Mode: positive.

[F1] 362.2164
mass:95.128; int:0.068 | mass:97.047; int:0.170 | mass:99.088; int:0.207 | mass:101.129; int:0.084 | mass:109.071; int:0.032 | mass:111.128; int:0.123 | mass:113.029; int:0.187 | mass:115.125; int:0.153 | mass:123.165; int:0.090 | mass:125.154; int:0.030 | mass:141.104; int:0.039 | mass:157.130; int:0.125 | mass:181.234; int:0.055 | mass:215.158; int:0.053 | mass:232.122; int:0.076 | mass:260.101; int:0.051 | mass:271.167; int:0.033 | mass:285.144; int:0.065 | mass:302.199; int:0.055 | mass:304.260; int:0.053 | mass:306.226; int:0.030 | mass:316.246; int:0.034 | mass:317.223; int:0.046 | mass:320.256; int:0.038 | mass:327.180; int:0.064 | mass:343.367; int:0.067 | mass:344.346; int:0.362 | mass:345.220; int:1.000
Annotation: Composition C17H32NO7+; not identified further. This scan alone may not settle the call. Some main peaks are unassigned, so the spectrum may be mixed. Observed at 381 s.

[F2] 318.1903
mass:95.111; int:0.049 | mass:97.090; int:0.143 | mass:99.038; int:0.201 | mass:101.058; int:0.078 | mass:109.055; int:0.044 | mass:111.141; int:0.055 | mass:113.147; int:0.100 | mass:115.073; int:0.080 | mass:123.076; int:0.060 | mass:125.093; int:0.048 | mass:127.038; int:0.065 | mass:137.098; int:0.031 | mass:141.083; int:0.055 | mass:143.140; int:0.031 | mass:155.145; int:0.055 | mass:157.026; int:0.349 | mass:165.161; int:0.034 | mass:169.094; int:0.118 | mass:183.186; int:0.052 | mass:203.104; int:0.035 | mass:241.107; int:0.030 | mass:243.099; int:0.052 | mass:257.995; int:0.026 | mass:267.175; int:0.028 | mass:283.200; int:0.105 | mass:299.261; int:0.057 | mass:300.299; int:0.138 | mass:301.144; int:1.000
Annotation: Composition C15H28NO6+; not identified further. This scan alone may not settle the call. Some main peaks are unassigned, so the spectrum may be mixed. Observed at 385 s.

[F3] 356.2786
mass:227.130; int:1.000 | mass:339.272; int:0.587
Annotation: Tentative composition C20H38NO4+. Observed at 387 s.

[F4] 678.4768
mass:117.091; int:0.020 | mass:121.065; int:0.190; ion:C8H9O+ | mass:123.080; int:0.025 | mass:131.070; int:0.090; ion:C6H11O3+ | mass:133.086; int:1.000; ion:C6H13O3+ | mass:135.081; int:0.021 | mass:147.080; int:0.139; ion:C10H11O+ | mass:149.096; int:0.070; ion:C10H13O+ | mass:163.112; int:0.043; ion:C11H15O+ | mass:165.091; int:0.240; ion:C10H13O2+ | mass:167.107; int:0.030 | mass:175.096; int:0.040; ion:C8H15O4+ | mass:177.112; int:0.246; ion:C8H17O4+ | mass:191.107; int:0.065; ion:C12H15O2+ | mass:193.122; int:0.039 | mass:209.117; int:0.091; ion:C12H17O3+ | mass:211.133; int:0.029 | mass:221.139; int:0.033 | mass:247.206; int:0.572; ion:C17H27O+ | mass:273.221; int:0.073; ion:C19H29O+ | mass:289.252; int:0.037 | mass:291.232; int:0.845; ion:C19H31O2+ | mass:317.246; int:0.021 | mass:335.258; int:0.050; ion:C21H35O3+
Annotation: Tentatively CCCCCCCCCc1ccc(OCCOCCOCCOCCOCCOCCOCCOCCOCCOCCO)cc1 or a related isomer (C35H64O11, [M+NH4]+). Likely class: Phenol ethers. Observed at 387 s.
Ranked candidates for C35H64O11 [M+NH4]+: CCCCCCCCCc1ccc(OCCOCCOCCOCCOCCOCCOCCOCCOCCOCCO)cc1 34%; CC(C)CC(C)CC(C)c1ccc(OCCOCCOCCOCCOCCOCCOCCOCCOCCOCCO)cc1 6%; CCC(C)CCC(CC)c1ccc(OCCOCCOCCOCCOCCOCCOCCOCCOCCOCCO)cc1 6%; CCCCCCC(C)(C)c1ccc(OCCOCCOCCOCCOCCOCCOCCOCCOCCOCCO)cc1 4%; CC(C)CCCCCCc1ccc(OCCOCCOCCOCCOCCOCCOCCOCCOCCOCCO)cc1 3%; something else 47%

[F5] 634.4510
mass:117.091; int:0.020 | mass:121.065; int:0.210; ion:C8H9O+ | mass:131.070; int:0.064; ion:C6H11O3+ | mass:133.086; int:1.000; ion:C6H13O3+ | mass:147.080; int:0.141; ion:C10H11O+ | mass:149.096; int:0.065; ion:C10H13O+ | mass:163.112; int:0.044; ion:C11H15O+ | mass:165.091; int:0.282; ion:C10H13O2+ | mass:167.106; int:0.037 | mass:175.096; int:0.037 | mass:177.112; int:0.241; ion:C8H17O4+ | mass:191.107; int:0.056; ion:C12H15O2+ | mass:193.122; int:0.042; ion:C12H17O2+ | mass:209.117; int:0.120; ion:C12H17O3+ | mass:211.132; int:0.038 | mass:221.139; int:0.036 | mass:247.205; int:0.580; ion:C17H27O+ | mass:273.221; int:0.081; ion:C19H29O+ | mass:289.252; int:0.035 | mass:291.231; int:0.884; ion:C19H31O2+ | mass:317.246; int:0.025 | mass:335.257; int:0.054; ion:C21H35O3+ | mass:491.284; int:0.033 | mass:617.426; int:0.024
Annotation: [M+NH4]+ of C33H60O10; best candidate, uncertain: Nonoxynol-9, CCCCCCCCCc1ccc(OCCOCCOCCOCCOCCOCCOCCOCCOCCO)cc1. Likely class: Phenol ethers. Observed at 390 s.
Ranked candidates for C33H60O10 [M+NH4]+: Nonoxynol-9, CCCCCCCCCc1ccc(OCCOCCOCCOCCOCCOCCOCCOCCOCCO)cc1 52%; CCC(C)CCC(CC)c1ccc(OCCOCCOCCOCCOCCOCCOCCOCCOCCO)cc1 7%; CCC(C)CC(C)(CC)c1ccc(OCCOCCOCCOCCOCCOCCOCCOCCOCCO)cc1 6%; CCCCCCC(C)(C)c1ccc(OCCOCCOCCOCCOCCOCCOCCOCCOCCO)cc1 5%; something else 30%

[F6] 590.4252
mass:97.064; int:0.023 | mass:104.107; int:0.411 | mass:121.064; int:0.223; ion:C8H9O+ | mass:123.080; int:0.027 | mass:131.070; int:0.045; ion:C6H11O3+ | mass:133.086; int:0.814 | mass:146.981; int:0.109 | mass:147.080; int:0.128; ion:C10H11O+ | mass:149.096; int:0.045; ion:C10H13O+ | mass:163.111; int:0.024 | mass:165.091; int:0.302; ion:C10H13O2+ | mass:167.106; int:0.027 | mass:177.112; int:0.211 | mass:191.106; int:0.045; ion:C12H15O2+ | mass:193.122; int:0.027 | mass:209.117; int:0.121; ion:C12H17O3+ | mass:211.132; int:0.022 | mass:221.139; int:0.027 | mass:247.205; int:0.424; ion:C17H27O+ | mass:273.221; int:0.047; ion:C19H29O+ | mass:291.231; int:0.697; ion:C19H31O2+ | mass:335.258; int:0.051 | mass:351.118; int:0.029 | mass:407.255; int:0.033 | mass:447.257; int:0.054; ion:C22H39O9+ | mass:487.219; int:0.024 | mass:531.247; int:1.000 | mass:573.401; int:0.023
Annotation: Composition C31H60NO9+; not identified further. Observed at 400 s.

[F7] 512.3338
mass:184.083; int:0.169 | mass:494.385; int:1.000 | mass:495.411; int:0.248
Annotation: Composition C24H51NO8P+; not identified further. This scan alone may not settle the call. Some main peaks are unassigned, so the spectrum may be mixed. Observed at 403 s.

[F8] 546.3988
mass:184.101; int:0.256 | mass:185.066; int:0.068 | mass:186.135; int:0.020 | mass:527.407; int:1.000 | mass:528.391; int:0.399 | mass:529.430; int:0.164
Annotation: Composition C29H56NO8+; not identified further. This scan alone may not settle the call. Some main peaks are unassigned, so the spectrum may be mixed. Observed at 403 s.

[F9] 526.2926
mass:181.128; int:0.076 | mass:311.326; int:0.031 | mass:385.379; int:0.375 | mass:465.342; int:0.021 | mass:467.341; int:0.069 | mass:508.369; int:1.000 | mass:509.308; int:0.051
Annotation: Composition C27H45NO7P+; not identified further. This scan alone may not settle the call. Observed at 404 s.

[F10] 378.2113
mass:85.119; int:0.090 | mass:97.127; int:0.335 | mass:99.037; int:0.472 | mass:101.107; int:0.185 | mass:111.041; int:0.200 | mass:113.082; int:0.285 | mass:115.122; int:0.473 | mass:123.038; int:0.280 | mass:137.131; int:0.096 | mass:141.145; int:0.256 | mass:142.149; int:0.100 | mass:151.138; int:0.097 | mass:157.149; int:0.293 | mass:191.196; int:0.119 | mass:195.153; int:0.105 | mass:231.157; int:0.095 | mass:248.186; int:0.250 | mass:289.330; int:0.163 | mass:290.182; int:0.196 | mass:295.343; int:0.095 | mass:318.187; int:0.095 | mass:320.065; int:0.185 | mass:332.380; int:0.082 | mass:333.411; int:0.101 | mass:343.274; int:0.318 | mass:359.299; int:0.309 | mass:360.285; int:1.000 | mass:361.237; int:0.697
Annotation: By mass alone: 115.122 C6H15N2+, 113.082 C4H9N4+, 101.107 C5H13N2+. No formula scored well. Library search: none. Observed at 406 s.

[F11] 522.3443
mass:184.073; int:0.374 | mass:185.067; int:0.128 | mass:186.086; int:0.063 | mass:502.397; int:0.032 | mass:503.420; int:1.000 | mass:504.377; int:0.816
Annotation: Tentative composition C26H51NO7P+. What was isolated is the M+2 isotope of that ion. Observed at 411 s.

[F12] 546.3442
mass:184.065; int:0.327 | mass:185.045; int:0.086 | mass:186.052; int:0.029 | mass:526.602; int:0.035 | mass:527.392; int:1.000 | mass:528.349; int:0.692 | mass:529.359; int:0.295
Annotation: Tentative composition C28H51NO7P+. What was isolated is the M+2 isotope of that ion. Observed at 412 s.

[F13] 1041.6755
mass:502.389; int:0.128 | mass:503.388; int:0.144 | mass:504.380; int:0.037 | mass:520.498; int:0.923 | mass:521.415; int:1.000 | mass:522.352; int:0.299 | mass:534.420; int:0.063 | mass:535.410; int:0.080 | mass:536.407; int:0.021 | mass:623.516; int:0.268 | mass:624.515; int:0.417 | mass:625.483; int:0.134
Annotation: Tentative composition C52H101N2O14P2+. What was isolated is the M+2 isotope of that ion. Observed at 414 s.

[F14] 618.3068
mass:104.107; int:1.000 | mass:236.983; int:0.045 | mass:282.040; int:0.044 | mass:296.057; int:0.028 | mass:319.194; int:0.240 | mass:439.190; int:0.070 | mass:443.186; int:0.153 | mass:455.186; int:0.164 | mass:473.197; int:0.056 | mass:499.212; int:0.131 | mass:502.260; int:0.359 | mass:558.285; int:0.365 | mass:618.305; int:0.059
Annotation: Losses from the precursor: C2H4O2 to 558.285. By mass alone: 104.107 C5H14NO+. Often a marker: 104.107 (choline); isomers are possible. No formula scored well. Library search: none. Observed at 420 s.

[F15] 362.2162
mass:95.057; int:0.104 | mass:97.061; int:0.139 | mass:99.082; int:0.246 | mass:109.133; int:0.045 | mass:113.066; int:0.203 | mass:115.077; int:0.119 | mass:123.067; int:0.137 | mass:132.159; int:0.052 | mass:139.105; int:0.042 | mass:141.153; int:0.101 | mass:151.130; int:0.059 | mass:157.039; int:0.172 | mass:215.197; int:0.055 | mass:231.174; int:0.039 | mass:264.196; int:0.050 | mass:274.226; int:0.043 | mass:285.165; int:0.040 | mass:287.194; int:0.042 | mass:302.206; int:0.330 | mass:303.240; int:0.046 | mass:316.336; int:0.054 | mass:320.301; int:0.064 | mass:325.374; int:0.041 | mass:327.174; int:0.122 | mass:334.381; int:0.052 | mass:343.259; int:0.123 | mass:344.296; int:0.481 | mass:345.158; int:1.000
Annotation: Composition C17H32NO7+; not identified further. This scan alone may not settle the call. Some main peaks are unassigned, so the spectrum may be mixed. Observed at 426 s.

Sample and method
Mass spectrometer: LTQ Velos ETD
Run type: pooled QC
Method: LC-MS/MS lipidomics positive mode
Project: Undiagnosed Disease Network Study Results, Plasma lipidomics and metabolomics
